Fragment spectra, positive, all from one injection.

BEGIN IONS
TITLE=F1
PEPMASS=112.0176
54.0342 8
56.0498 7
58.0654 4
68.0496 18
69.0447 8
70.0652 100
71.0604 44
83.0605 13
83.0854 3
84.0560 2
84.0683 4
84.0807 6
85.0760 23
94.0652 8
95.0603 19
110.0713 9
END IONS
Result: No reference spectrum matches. No confident formula. Eluted at 510 s.

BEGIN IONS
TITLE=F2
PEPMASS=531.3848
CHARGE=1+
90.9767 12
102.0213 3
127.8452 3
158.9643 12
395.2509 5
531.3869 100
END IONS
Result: Composition C27H56NaO8+; not identified further. Another ion of the same compound would help confirm this. Eluted at 513 s.

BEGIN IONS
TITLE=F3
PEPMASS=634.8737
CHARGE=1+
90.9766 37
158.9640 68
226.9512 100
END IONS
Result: Reads as inorganic or metal-containing ion. Eluted at 592 s.

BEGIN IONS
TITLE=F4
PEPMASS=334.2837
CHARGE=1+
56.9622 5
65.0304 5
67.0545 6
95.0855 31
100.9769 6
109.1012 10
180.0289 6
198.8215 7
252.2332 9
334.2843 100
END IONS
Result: Best ion formula, uncertain: C20H36N3O+. This scan alone may not settle the call. Eluted at 620 s.

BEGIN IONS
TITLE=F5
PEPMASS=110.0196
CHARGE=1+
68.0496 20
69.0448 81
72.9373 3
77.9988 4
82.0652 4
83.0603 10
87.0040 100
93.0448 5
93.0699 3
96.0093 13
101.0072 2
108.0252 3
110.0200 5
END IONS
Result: Probably not a sample metabolite as such: magnesium adduct ion, MgC2H4N3O+. This scan alone may not settle the call. Eluted at 712 s.

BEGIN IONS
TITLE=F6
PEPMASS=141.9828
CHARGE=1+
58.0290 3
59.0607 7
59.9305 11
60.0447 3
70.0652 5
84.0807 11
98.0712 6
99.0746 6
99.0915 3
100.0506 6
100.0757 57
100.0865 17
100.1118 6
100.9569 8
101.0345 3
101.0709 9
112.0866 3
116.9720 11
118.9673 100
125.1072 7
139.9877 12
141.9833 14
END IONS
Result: Reads as inorganic or metal-containing ion. This scan alone may not settle the call. Eluted at 716 s.

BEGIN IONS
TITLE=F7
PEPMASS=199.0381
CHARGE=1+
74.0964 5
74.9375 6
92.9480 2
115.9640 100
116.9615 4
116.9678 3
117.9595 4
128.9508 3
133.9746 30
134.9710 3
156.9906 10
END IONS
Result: Reads as inorganic or metal-containing ion. Eluted at 730 s.

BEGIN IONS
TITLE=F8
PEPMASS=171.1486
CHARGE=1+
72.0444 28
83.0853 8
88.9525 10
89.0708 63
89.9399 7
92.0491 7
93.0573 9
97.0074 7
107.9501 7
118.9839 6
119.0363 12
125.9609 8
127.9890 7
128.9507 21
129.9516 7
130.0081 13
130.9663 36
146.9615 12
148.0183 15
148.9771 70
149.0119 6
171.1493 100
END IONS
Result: Peaks explained: 89.0708 C3H9N2O+, 83.0853 C6H11+, 72.0444 C3H6NO+. Best ion formula, uncertain: C9H19N2O+. Eluted at 733 s.

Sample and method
Species: Loxodonta africana
MS platform: Q Exactive
Preparation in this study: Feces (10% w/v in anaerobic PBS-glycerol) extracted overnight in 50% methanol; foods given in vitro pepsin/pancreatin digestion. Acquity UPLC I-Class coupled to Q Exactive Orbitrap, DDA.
Method: LC-MS/MS, Q Exactive, DDA
Material: feces
Extract: 50% methanol
Dataset: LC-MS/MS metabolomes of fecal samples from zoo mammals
Keywords: Feces
Repository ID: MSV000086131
